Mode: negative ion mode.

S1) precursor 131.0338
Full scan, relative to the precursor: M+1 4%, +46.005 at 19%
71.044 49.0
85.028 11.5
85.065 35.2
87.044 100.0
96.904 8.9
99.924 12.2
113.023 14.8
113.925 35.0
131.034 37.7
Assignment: Neutral losses: H2O to 113.023, CO2 to 87.044, CH2O2 to 85.028. Formula: undetermined. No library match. Retention 1513 s. Collision energy 21.5.

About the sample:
Organism or sample type: Solanum lycopersicum
Instrument: Thermo Q Exactive Plus Orbitrap
Study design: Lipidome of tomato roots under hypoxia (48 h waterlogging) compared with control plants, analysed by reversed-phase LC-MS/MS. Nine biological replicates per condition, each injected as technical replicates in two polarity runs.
Run details: strain: Moneymaker; method: C30 reversed phase, negative mode; material: roots; extract: isopropanol/chloroform/methanol lipid extraction; treatment: hypoxia (48 h waterlogging)
Data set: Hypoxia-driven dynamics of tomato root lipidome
